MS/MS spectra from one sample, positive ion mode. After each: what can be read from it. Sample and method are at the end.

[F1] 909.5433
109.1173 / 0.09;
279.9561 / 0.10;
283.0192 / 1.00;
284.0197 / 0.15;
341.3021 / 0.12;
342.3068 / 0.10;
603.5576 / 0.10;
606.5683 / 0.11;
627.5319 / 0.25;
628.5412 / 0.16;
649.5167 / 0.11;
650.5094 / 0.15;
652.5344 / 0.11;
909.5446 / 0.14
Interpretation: Probably PI 38:4, C47H83O13P, as [M+Na]+. RT = 1175 s.
Annotated peaks: m/z 909.5446 C47H83NaO13P+ precursor; m/z 341.3021 C21H41O3+

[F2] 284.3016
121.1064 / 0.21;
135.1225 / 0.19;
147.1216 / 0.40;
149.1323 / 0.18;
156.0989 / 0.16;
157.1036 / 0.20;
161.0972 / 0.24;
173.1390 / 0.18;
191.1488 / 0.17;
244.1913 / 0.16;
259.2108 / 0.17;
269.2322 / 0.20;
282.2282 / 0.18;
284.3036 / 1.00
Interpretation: No annotation. RT = 1133 s

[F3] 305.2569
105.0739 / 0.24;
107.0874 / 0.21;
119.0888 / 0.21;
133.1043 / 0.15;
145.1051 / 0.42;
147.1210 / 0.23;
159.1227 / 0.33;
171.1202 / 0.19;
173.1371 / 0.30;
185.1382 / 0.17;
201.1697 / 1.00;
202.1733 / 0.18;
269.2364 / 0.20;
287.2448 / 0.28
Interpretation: Mass differences fit H2O to 287.2448, 2 H2O to 269.2364. RT = 1115 s

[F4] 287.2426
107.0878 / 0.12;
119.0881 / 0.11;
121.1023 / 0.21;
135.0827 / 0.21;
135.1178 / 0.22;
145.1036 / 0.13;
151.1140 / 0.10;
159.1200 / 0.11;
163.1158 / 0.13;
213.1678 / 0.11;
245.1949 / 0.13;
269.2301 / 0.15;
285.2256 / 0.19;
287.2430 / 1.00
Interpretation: Mass differences fit C3H6 to 245.1949. RT = 1130 s

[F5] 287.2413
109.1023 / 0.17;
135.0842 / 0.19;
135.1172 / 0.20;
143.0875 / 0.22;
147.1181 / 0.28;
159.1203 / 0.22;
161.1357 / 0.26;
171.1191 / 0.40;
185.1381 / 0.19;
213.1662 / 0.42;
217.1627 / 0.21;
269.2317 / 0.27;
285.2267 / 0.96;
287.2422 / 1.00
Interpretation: Mass differences fit H2O to 269.2317. RT = 1125 s

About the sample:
Mass spectrometer: maXis
Study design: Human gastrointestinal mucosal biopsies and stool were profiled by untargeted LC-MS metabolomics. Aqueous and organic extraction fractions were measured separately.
This injection: method: aqueous extract, maXis; run type: blank
Study: Human dataset
Repository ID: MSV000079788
